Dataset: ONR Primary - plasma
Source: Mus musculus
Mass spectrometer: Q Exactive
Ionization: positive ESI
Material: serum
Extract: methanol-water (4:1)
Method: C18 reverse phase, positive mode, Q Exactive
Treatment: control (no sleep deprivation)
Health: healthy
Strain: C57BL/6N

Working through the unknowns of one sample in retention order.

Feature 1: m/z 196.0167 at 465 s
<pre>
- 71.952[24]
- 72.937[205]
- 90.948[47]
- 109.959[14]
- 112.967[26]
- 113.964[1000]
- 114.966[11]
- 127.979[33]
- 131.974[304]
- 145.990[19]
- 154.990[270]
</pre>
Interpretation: Reads as inorganic or metal-containing ion. Estimated probability 0.80.

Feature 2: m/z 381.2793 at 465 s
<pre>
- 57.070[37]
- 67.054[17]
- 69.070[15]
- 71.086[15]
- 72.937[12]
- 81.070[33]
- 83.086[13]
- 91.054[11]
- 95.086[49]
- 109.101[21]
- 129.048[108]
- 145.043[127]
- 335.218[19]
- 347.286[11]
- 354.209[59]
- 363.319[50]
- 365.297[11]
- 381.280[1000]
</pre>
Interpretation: By mass alone: 109.101 C8H13+, 95.086 C7H11+, 83.086 C6H11+, 81.070 C6H9+, 71.086 C5H11+, 69.070 C5H9+, 67.054 C5H7+, 57.070 C4H9+.

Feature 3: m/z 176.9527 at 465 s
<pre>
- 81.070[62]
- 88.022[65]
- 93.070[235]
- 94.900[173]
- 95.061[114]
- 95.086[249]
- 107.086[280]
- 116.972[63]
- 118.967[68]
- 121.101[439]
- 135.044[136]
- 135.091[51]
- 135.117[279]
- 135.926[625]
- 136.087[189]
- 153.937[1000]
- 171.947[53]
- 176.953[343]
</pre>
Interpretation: No confident match or formula.

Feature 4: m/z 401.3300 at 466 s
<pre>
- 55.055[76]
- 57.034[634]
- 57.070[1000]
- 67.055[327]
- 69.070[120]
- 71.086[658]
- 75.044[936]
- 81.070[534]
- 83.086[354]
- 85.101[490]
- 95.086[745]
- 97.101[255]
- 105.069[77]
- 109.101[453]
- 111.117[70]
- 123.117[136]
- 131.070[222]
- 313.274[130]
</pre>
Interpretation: By mass alone: 109.101 C8H13+, 95.086 C7H11+, 85.101 C6H13+, 81.070 C6H9+, 75.044 C3H7O2+, 71.086 C5H11+, 57.070 C4H9+, 57.034 C3H5O+.

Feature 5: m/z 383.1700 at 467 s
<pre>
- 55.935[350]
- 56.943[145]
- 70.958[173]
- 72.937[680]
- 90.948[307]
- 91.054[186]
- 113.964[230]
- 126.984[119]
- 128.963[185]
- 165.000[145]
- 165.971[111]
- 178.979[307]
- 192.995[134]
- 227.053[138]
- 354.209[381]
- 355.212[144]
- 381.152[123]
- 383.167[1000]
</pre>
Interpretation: Likely iron adduct ion: FeC13H33N3O6+. This scan alone may not settle the call. Estimated probability 0.81.

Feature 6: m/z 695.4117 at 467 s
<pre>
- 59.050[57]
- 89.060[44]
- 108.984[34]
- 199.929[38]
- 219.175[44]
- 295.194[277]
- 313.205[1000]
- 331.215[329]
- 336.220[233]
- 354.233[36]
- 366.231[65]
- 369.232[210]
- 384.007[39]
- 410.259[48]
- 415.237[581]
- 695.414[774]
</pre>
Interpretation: Ion formula probably C39H60NaO9+. This ion alone may not settle the call. Some main peaks are unassigned, so the spectrum may be mixed.

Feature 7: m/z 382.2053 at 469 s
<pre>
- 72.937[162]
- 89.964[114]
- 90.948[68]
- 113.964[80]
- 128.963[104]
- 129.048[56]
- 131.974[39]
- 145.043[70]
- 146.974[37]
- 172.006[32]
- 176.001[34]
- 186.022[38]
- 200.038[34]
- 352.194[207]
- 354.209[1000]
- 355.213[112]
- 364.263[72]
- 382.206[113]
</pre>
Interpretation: Tentative formulas, best first: C20H32NO4S+, score 0.21.

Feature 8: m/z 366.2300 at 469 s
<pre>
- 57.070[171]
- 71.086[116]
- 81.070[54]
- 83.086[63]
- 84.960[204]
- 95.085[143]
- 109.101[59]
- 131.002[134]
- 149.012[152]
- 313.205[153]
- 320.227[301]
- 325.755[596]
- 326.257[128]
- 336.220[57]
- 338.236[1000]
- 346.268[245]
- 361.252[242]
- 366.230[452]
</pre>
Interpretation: Precursor loses CO to 338.236. By mass alone: 109.101 C8H13+, 95.085 C7H11+, 83.086 C6H11+, 81.070 C6H9+, 71.086 C5H11+, 57.070 C4H9+.
